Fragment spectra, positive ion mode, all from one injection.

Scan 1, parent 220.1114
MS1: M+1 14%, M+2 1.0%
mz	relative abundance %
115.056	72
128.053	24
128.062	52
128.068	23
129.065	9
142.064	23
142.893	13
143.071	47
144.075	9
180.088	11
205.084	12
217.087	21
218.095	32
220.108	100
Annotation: Mass differences fit C6H6 to 142.064. tR 73 s. Energy setting: 20.

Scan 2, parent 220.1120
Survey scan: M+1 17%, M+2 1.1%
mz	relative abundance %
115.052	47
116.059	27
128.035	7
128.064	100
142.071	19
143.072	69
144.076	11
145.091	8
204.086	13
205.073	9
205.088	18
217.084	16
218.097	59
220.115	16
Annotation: Tentatively N-Phenyl-1-naphthylamine, c1ccc(Nc2cccc3ccccc23)cc1 (C16H13N, [M+H]+). Some main peaks are unassigned, so the spectrum may be mixed. tR 73 s. Energy setting: 20.

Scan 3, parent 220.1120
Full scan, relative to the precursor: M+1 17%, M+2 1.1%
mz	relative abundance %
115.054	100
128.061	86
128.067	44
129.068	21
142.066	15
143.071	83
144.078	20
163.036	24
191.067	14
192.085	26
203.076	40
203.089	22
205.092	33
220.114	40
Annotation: Composition C16H14N+; not identified further. A better scan would help confirm this. Some main peaks are unassigned, so the spectrum may be mixed. tR 73 s. Energy setting: 20.

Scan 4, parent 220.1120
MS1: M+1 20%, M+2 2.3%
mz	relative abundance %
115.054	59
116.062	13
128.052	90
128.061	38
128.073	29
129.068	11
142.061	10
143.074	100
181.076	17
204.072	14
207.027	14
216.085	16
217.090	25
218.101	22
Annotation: Composition C16H14N+; not identified further. A better scan would help confirm this. tR 74 s. Energy setting: 20.

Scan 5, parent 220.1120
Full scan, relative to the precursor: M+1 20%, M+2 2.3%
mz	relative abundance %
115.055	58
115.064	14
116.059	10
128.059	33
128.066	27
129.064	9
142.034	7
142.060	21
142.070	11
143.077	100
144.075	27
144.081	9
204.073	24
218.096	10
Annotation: Composition C16H14N+; not identified further. A better scan would help confirm this. Some main peaks are unassigned, so the spectrum may be mixed. tR 74 s. Energy setting: 20.

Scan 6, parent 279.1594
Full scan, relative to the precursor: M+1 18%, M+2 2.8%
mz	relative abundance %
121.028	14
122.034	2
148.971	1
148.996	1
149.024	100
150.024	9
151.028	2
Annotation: Ion C16H23O4+, likely [M+H]+ of C16H22O4; structure open. Class: Benzene and substituted derivatives. (p = 0.70). tR 75 s. Energy setting: 20.
Candidates for C16H22O4 [M+H]+, with the chance of each: Dibutyl phthalate, CCCCOC(=O)c1ccccc1C(=O)OCCCC: 0.30 | Diisobutyl phthalate, CC(C)COC(=O)c1ccccc1C(=O)OCC(C)C: 0.06 | none of these: 0.64
Assigned peaks: 121.028: C7H5O2+ | 149.024: C8H5O3+

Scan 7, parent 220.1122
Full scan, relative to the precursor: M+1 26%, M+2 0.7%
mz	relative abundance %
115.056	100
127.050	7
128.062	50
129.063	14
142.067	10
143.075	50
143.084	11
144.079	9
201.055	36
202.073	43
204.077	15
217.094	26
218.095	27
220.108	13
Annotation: Composition C16H14N+; not identified further. A better scan would help confirm this. Some main peaks are unassigned, so the spectrum may be mixed. tR 75 s. Energy setting: 20.

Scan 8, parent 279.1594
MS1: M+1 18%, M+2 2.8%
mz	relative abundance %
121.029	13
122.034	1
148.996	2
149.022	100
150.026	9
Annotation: Composition C16H23O4+; not identified further. A better scan would help confirm this. tR 75 s. Energy setting: 20.

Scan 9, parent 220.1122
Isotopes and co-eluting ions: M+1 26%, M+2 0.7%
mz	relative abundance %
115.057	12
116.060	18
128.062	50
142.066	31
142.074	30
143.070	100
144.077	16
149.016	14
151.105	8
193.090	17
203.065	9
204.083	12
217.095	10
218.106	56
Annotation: Composition C16H14N+; not identified further. Some main peaks are unassigned, so the spectrum may be mixed. tR 75 s. Energy setting: 20.

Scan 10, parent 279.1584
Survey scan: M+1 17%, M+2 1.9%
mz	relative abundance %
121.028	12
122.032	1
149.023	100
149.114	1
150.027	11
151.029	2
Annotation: Ion C16H23O4+, likely [M+H]+ of C16H22O4; structure open. Class: Benzene and substituted derivatives. A better scan would help confirm this. (p = 0.71). tR 76 s. Energy setting: 20.
Candidates for C16H22O4 [M+H]+, with the chance of each: Dibutyl phthalate, CCCCOC(=O)c1ccccc1C(=O)OCCCC: 0.30 | Diisobutyl phthalate, CC(C)COC(=O)c1ccccc1C(=O)OCC(C)C: 0.05 | Octyl hydrogen phthalate, CCCCCCCCOC(=O)c1ccccc1C(=O)O: 0.03 | none of these: 0.62
Assigned peaks: 149.023: C8H5O3+

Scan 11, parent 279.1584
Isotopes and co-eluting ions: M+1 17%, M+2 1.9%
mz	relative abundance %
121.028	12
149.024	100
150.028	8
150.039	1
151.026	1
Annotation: Ion C16H23O4+, likely [M+H]+ of C16H22O4; structure open. Class: Benzene and substituted derivatives. (p = 0.77). tR 76 s. Energy setting: 20.
Candidates for C16H22O4 [M+H]+, with the chance of each: Dibutyl phthalate, CCCCOC(=O)c1ccccc1C(=O)OCCCC: 0.30 | Diisobutyl phthalate, CC(C)COC(=O)c1ccccc1C(=O)OCC(C)C: 0.05 | Octyl hydrogen phthalate, CCCCCCCCOC(=O)c1ccccc1C(=O)O: 0.03 | none of these: 0.62
Assigned peaks: 121.028: C7H5O2+ | 149.024: C8H5O3+

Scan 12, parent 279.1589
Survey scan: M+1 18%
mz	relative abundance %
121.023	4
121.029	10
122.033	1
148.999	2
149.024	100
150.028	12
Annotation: Ion C16H23O4+, likely [M+H]+ of C16H22O4; structure open. Class: Benzene and substituted derivatives. (p = 1.00). tR 77 s. Energy setting: 20.
Candidates for C16H22O4 [M+H]+, with the chance of each: Dibutyl phthalate, CCCCOC(=O)c1ccccc1C(=O)OCCCC: 0.30 | Diisobutyl phthalate, CC(C)COC(=O)c1ccccc1C(=O)OCC(C)C: 0.15 | MEHP, CCCCC(CC)COC(=O)c1ccccc1C(=O)O: 0.03 | none of these: 0.52
Assigned peaks: 121.029: C7H5O2+ | 149.024: C8H5O3+

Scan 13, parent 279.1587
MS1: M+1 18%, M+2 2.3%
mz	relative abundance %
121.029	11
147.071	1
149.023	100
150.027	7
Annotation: Ion C16H23O4+, likely [M+H]+ of C16H22O4; structure open. Class: Benzene and substituted derivatives. (p = 0.77). tR 78 s. Energy setting: 20.
Candidates for C16H22O4 [M+H]+, with the chance of each: Dibutyl phthalate, CCCCOC(=O)c1ccccc1C(=O)OCCCC: 0.30 | Diisobutyl phthalate, CC(C)COC(=O)c1ccccc1C(=O)OCC(C)C: 0.06 | Octyl hydrogen phthalate, CCCCCCCCOC(=O)c1ccccc1C(=O)O: 0.04 | none of these: 0.60
Assigned peaks: 121.029: C7H5O2+ | 149.023: C8H5O3+

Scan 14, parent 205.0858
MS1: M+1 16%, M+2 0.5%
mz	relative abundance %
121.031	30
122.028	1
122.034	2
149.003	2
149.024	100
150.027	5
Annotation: Likely Monobutyl phthalate, CCCCOC(=O)c1ccccc1C(=O)O (C12H14O4, [M+H-H2O]+). Class: Benzene and substituted derivatives. (p = 0.76). tR 78 s. Energy setting: 20.
Candidates for C12H14O4 [M+H-H2O]+, with the chance of each: Monobutyl phthalate, CCCCOC(=O)c1ccccc1C(=O)O: 0.76 | none of these: 0.24
Assigned peaks: 149.024: C8H5O3+ (loss of C4H8)

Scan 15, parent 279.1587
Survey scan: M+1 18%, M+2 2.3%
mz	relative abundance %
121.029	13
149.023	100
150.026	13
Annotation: Ion C16H23O4+, likely [M+H]+ of C16H22O4; structure open. Class: Benzene and substituted derivatives. (p = 0.71). tR 79 s. Energy setting: 20.
Candidates for C16H22O4 [M+H]+, with the chance of each: Dibutyl phthalate, CCCCOC(=O)c1ccccc1C(=O)OCCCC: 0.30 | Diisobutyl phthalate, CC(C)COC(=O)c1ccccc1C(=O)OCC(C)C: 0.08 | Octyl hydrogen phthalate, CCCCCCCCOC(=O)c1ccccc1C(=O)O: 0.05 | CCC(C)OC(=O)c1ccccc1C(=O)OCC(C)C: 0.04 | none of these: 0.53
Assigned peaks: 121.029: C7H5O2+ | 149.023: C8H5O3+

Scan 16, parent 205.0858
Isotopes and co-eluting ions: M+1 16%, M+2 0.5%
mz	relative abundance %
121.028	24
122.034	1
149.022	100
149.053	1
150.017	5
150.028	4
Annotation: Composition C12H13O3+; not identified further. tR 79 s. Energy setting: 20.

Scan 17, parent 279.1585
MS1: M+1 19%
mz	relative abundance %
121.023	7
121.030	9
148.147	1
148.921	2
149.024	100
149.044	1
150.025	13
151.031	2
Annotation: Composition C16H23O4+; not identified further. Class: Benzene and substituted derivatives. A better scan would help confirm this. (p = 0.98). tR 79 s. Energy setting: 20.
Candidates for C16H22O4 [M+H]+, with the chance of each: Dibutyl phthalate, CCCCOC(=O)c1ccccc1C(=O)OCCCC: 0.30 | Diisobutyl phthalate, CC(C)COC(=O)c1ccccc1C(=O)OCC(C)C: 0.08 | Octyl hydrogen phthalate, CCCCCCCCOC(=O)c1ccccc1C(=O)O: 0.05 | CCC(C)OC(=O)c1ccccc1C(=O)OCC(C)C: 0.03 | none of these: 0.54
Assigned peaks: 149.024: C8H5O3+

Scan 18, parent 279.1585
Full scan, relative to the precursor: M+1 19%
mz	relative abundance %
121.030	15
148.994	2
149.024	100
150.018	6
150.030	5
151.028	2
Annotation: Ion C16H23O4+, likely [M+H]+ of C16H22O4; structure open. Class: Benzene and substituted derivatives. (p = 0.81). tR 80 s. Energy setting: 20.
Candidates for C16H22O4 [M+H]+, with the chance of each: Dibutyl phthalate, CCCCOC(=O)c1ccccc1C(=O)OCCCC: 0.49 | Diisobutyl phthalate, CC(C)COC(=O)c1ccccc1C(=O)OCC(C)C: 0.08 | Octyl hydrogen phthalate, CCCCCCCCOC(=O)c1ccccc1C(=O)O: 0.04 | none of these: 0.39
Assigned peaks: 121.030: C7H5O2+ | 149.024: C8H5O3+

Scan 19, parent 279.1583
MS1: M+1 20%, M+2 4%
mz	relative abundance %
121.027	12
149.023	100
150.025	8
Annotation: Ion C16H23O4+, likely [M+H]+ of C16H22O4; structure open. Class: Benzene and substituted derivatives. (p = 1.00). tR 81 s. Energy setting: 20.
Candidates for C16H22O4 [M+H]+, with the chance of each: Dibutyl phthalate, CCCCOC(=O)c1ccccc1C(=O)OCCCC: 0.30 | Diisobutyl phthalate, CC(C)COC(=O)c1ccccc1C(=O)OCC(C)C: 0.15 | MEHP, CCCCC(CC)COC(=O)c1ccccc1C(=O)O: 0.03 | none of these: 0.52
Assigned peaks: 149.023: C8H5O3+

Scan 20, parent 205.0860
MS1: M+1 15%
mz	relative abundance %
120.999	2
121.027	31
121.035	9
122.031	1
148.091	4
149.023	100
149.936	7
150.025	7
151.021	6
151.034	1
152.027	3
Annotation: Likely Monobutyl phthalate, CCCCOC(=O)c1ccccc1C(=O)O (C12H14O4, [M+H-H2O]+). Class: Benzene and substituted derivatives. (p = 0.74). tR 81 s. Energy setting: 20.
Candidates for C12H14O4 [M+H-H2O]+, with the chance of each: Monobutyl phthalate, CCCCOC(=O)c1ccccc1C(=O)O: 0.74 | none of these: 0.26
Assigned peaks: 149.023: C8H5O3+ (loss of C4H8)

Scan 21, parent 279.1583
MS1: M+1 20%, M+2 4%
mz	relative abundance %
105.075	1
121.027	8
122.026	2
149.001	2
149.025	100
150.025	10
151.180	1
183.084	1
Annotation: Ion C16H23O4+, likely [M+H]+ of C16H22O4; structure open. Class: Benzene and substituted derivatives. A better scan would help confirm this. (p = 0.76). tR 81 s. Energy setting: 20.
Candidates for C16H22O4 [M+H]+, with the chance of each: Dibutyl phthalate, CCCCOC(=O)c1ccccc1C(=O)OCCCC: 0.44 | Diisobutyl phthalate, CC(C)COC(=O)c1ccccc1C(=O)OCC(C)C: 0.07 | Octyl hydrogen phthalate, CCCCCCCCOC(=O)c1ccccc1C(=O)O: 0.03 | none of these: 0.46
Assigned peaks: 149.025: C8H5O3+

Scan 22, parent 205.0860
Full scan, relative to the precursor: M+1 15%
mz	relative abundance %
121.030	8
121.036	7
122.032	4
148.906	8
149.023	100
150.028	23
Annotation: Composition C12H13O3+; not identified further. A better scan would help confirm this. tR 81 s. Energy setting: 20.

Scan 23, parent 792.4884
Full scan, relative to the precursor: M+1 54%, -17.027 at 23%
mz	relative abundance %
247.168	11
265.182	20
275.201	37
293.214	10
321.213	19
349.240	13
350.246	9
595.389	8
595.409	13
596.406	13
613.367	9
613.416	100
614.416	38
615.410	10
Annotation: Ion formula probably C43H70NO12+. (p = 0.58). tR 82 s. Energy setting: 20.
Assigned peaks: 265.182: C16H25O3+ | 275.201: C18H27O2+ | 349.240: C21H33O4+ | 595.409: C30H59O11+ | 596.406: C29H58NO11+ | 613.416: C30H61O12+ | 614.416: C29H60NO12+

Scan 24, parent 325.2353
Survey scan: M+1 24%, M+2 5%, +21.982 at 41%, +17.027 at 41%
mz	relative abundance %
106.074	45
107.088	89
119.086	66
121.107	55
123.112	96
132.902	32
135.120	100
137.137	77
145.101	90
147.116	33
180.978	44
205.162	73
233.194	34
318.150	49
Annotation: Ion formula probably C19H33O4+. A better scan would help confirm this. Some main peaks are unassigned, so the spectrum may be mixed. tR 89 s. Energy setting: 20.

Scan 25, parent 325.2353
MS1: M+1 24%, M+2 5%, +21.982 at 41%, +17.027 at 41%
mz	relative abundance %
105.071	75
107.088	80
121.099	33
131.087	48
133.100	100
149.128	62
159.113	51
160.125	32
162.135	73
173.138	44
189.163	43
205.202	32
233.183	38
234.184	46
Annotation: Ion formula probably C19H33O4+. A better scan would help confirm this. Some main peaks are unassigned, so the spectrum may be mixed. tR 89 s. Energy setting: 20.

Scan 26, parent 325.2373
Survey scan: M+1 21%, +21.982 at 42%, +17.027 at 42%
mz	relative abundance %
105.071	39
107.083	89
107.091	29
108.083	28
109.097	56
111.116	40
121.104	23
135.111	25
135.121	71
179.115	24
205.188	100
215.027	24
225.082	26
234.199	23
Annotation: Ion formula probably C19H33O4+. Some main peaks are unassigned, so the spectrum may be mixed. tR 89 s. Energy setting: 20.

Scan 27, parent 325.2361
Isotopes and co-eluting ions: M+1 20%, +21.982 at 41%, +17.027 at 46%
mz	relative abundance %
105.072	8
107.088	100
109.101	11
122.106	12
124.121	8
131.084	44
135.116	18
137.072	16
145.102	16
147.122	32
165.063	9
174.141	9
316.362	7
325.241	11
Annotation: Ion formula probably C19H33O4+. A better scan would help confirm this. Some main peaks are unassigned, so the spectrum may be mixed. tR 90 s. Energy setting: 20.

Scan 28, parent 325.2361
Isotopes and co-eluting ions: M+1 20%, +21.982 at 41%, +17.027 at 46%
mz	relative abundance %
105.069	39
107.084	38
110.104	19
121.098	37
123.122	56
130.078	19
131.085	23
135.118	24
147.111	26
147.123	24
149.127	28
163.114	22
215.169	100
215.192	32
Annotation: Ion formula probably C19H33O4+. Some main peaks are unassigned, so the spectrum may be mixed. tR 90 s. Energy setting: 20.

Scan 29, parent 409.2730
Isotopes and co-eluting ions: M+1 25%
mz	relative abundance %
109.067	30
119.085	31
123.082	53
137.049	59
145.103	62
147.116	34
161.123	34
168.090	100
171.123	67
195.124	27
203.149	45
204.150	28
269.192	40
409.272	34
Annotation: Ion formula probably C27H37O3+. Some main peaks are unassigned, so the spectrum may be mixed. tR 90 s. Energy setting: 20.

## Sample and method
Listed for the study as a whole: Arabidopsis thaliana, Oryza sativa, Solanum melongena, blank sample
Mass spectrometer: Waters XEVO-G2QTOF
Title: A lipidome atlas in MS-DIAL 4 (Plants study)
